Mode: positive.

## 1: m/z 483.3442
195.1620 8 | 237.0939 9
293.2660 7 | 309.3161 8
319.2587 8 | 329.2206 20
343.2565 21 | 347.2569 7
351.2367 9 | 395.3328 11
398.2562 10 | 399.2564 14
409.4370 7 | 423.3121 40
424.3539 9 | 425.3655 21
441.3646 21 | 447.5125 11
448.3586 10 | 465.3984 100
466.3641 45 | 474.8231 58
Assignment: Tentative composition C29H48NaO4+. This ion alone may not settle the call. Much of the strong signal is not assigned to this ion. RT = 77.8 min

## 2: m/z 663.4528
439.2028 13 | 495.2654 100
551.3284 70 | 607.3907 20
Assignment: Tentatively Tris(2,4-di-tert-butylphenyl)phosphate, CC(C)(C)c1ccc(OP(=O)(Oc2ccc(C(C)(C)C)cc2C(C)(C)C)Oc2ccc(C(C)(C)C)cc2C(C)(C)C)c(C(C)(C)C)c1 (C42H63O4P, [M+H]+). Class: Organic phosphoric acids and derivatives. RT = 77.8 min.
Ranked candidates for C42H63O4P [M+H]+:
  Tris(2,4-di-tert-butylphenyl)phosphate, CC(C)(C)c1ccc(OP(=O)(Oc2ccc(C(C)(C)C)cc2C(C)(C)C)Oc2ccc(C(C)(C)C)cc2C(C)(C)C)c(C(C)(C)C)c1 0.54
  tris(3,5-ditert-butylphenyl) phosphate, CC(C)(C)c1cc(OP(=O)(Oc2cc(C(C)(C)C)cc(C(C)(C)C)c2)Oc2cc(C(C)(C)C)cc(C(C)(C)C)c2)cc(C(C)(C)C)c1 0.04
  other 0.42
Annotated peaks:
  607.3907: C38H56O4P+ (loss of C4H8)
  551.3284: C34H48O4P+ (loss of C8H16)
  495.2654: C30H40O4P+ (loss of C12H24)
  439.2028: C26H32O4P+

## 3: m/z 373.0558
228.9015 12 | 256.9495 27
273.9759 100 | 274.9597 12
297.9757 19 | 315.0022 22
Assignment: Likely inorganic or metal-containing ion. RT = 77.9 min

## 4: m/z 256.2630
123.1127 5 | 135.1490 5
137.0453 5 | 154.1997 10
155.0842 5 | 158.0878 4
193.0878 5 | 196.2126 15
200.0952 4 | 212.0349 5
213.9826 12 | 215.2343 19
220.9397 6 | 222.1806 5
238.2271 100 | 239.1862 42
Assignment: Tentative composition C16H34NO+. RT = 78.0 min

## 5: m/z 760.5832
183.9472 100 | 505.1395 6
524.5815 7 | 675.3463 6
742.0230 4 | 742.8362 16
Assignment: The ion is C42H83NO8P+. A better scan would help confirm this. Much of the strong signal is not assigned to this ion. RT = 78.2 min

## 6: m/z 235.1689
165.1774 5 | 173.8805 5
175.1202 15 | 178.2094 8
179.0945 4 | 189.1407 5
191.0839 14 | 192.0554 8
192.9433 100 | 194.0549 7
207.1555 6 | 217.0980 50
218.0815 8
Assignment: Tentative composition C15H23O2+. A better scan would help confirm this. Much of the strong signal is not assigned to this ion. RT = 78.2 min

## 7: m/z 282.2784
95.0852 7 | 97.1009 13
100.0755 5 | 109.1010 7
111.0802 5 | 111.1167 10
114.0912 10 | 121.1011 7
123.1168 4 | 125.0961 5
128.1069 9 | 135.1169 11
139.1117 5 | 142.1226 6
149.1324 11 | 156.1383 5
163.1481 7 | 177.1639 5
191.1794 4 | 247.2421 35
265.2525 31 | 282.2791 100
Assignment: Tentatively the lipid FA 18:1 amide (C18H35NO, [M+H]+). RT = 78.3 min.
Annotated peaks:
  282.2791: C18H36NO+ precursor
  265.2525: C18H33O+ (loss of NH3)
  247.2421: C18H31+ (loss of H2O + NH3)
  156.1383: C9H18NO+ (loss of C9H18)
  149.1324: C11H17+ (loss of C7H19NO)
  142.1226: C8H16NO+ (loss of C10H20)
  139.1117: C9H15O+ (loss of C9H21N)
  135.1169: C10H15+ (loss of C8H21NO)
  128.1069: C7H14NO+ (loss of C11H22)
  125.0961: C8H13O+ (loss of C10H23N)
  123.1168: C9H15+ (loss of C9H21NO)
  121.1011: C9H13+ (loss of C9H23NO)
  114.0912: C6H12NO+ (loss of C12H24)
  111.1167: C8H15+ (loss of C10H21NO)
  111.0802: C7H11O+ (loss of C11H25N)
  109.1010: C8H13+ (loss of C10H23NO)
  100.0755: C5H10NO+ (loss of C13H26)
  97.1009: C7H13+ (loss of C11H23NO)
  95.0852: C7H11+ (loss of C11H25NO)

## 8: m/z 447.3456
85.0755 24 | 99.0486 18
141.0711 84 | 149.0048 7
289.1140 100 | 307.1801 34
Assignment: Tentative composition C28H47O4+. A better scan would help confirm this. Much of the strong signal is not assigned to this ion. RT = 78.3 min

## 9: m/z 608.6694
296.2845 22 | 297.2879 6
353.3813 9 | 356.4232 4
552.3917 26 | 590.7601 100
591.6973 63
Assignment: Tentative composition C41H86NO+. A better scan would help confirm this. RT = 78.3 min

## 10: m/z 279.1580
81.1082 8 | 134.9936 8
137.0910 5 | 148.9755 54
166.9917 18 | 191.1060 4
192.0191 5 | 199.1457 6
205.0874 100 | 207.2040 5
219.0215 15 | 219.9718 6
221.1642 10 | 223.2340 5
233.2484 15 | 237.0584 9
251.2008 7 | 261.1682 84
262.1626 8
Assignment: The ion is C16H23O4+. A better scan would help confirm this. Much of the strong signal is not assigned to this ion. RT = 78.3 min

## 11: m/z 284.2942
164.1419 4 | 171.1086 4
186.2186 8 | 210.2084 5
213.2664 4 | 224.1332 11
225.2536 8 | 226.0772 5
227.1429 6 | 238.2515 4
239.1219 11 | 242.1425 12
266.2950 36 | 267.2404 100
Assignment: Tentative composition C18H38NO+. Much of the strong signal is not assigned to this ion. RT = 78.4 min

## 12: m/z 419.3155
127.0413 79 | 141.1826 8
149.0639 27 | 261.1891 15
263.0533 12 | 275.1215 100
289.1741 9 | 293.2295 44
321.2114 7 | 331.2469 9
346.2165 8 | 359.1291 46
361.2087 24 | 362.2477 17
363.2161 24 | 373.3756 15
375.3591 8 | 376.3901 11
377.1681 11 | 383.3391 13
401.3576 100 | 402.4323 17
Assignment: Tentative composition C26H43O4+. A better scan would help confirm this. Much of the strong signal is not assigned to this ion. RT = 78.5 min

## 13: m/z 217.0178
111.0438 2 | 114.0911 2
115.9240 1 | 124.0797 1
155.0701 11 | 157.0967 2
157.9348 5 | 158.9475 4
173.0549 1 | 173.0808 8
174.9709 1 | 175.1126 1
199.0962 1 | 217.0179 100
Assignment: Low-mass fragments fit 111.0438 C6H7O2+. No formula scored well. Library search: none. RT = 78.6 min

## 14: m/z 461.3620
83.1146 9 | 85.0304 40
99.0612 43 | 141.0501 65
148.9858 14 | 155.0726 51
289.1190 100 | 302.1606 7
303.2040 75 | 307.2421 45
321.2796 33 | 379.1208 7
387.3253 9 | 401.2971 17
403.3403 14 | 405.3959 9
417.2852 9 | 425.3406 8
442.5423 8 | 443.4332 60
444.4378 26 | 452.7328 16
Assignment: Tentative composition C29H49O4+. A better scan would help confirm this. Much of the strong signal is not assigned to this ion. RT = 78.6 min

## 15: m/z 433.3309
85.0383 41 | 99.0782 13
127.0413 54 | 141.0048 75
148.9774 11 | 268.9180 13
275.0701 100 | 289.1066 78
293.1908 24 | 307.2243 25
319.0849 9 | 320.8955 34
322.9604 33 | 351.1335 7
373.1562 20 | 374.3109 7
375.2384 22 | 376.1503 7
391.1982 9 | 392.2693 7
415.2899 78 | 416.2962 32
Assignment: Tentative composition C27H45O4+. A better scan would help confirm this. Much of the strong signal is not assigned to this ion. RT = 78.6 min

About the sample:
Species: Homo sapiens
MS platform: LTQ Orbitrap Velos
Treatment: MERS-CoV delta4b mutant infection
Time: 18 hours
Material: Calu-3 2B4 cells
Method: lipidomics, positive mode
Title: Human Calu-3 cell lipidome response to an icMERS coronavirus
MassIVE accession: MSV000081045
